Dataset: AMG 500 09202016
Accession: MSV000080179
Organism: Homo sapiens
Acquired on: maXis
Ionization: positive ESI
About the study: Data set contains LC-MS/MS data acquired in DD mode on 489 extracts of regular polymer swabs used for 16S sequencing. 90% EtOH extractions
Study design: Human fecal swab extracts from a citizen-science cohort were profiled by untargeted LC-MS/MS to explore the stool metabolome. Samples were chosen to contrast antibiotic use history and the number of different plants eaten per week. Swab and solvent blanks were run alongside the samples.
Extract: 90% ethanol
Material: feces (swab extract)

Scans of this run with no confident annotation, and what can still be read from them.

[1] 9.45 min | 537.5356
108.092;2
171.135;2
281.293;16 [C18H37N2+]
282.280;100 [C18H36NO+]
283.283;15
299.310;16
300.316;7
537.532;15 [precursor]
ID: Tentatively N-[2-(hexadecanoylamino)ethyl]hexadecanamide, CCCCCCCCCCCCCCCC(=O)NCCNC(=O)CCCCCCCCCCCCCCC or a related isomer (C34H68N2O2, [M+H]+). Class: Fatty Acyls. A better scan would help confirm this. (p = 0.63).
Candidates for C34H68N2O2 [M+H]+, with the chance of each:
N-[2-(hexadecanoylamino)ethyl]hexadecanamide, CCCCCCCCCCCCCCCC(=O)NCCNC(=O)CCCCCCCCCCCCCCC: 63%
something else: 37%

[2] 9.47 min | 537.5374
254.257;3
281.296;21 [C18H37N2+]
282.280;100 [C18H36NO+]
283.281;16
299.303;22 [C18H39N2O+]
300.317;3
310.312;2
506.895;2
537.538;15 [precursor]
ID: Tentatively N-[2-(hexadecanoylamino)ethyl]hexadecanamide, CCCCCCCCCCCCCCCC(=O)NCCNC(=O)CCCCCCCCCCCCCCC or a related isomer (C34H68N2O2, [M+H]+). (p = 0.68).
Candidates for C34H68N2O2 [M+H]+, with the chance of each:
N-[2-(hexadecanoylamino)ethyl]hexadecanamide, CCCCCCCCCCCCCCCC(=O)NCCNC(=O)CCCCCCCCCCCCCCC: 68%
something else: 32%

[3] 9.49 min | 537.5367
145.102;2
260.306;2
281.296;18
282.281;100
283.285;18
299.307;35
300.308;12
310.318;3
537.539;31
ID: Composition C34H69N2O2+; not identified further. A better scan would help confirm this.

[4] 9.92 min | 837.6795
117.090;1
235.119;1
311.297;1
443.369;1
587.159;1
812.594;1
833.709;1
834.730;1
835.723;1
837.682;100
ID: Best ion formula, uncertain: C48H94NaO9+. This ion alone may not settle the call.

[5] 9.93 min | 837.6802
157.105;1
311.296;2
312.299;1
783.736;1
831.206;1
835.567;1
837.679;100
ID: Best ion formula, uncertain: C48H94NaO9+. This ion alone may not settle the call.

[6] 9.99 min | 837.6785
311.294;4 [C20H39O2+]
312.298;3
833.725;1
837.680;100 [precursor]
ID: Best ion formula, uncertain: C48H94NaO9+. (p = 0.62).
Candidates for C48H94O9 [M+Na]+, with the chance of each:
CCCCCCCCCCCCCCCCCC(=O)OCCOCCOCCOCCOCCOCCOC(=O)CCCCCCCCCCCCCCCCC: 49%
something else: 51%

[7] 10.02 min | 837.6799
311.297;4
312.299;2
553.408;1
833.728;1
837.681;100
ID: Best ion formula, uncertain: C48H94NaO9+. This ion alone may not settle the call.

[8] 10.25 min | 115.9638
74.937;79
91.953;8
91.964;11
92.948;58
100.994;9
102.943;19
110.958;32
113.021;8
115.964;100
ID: Likely inorganic or metal-containing ion. (p = 0.80)
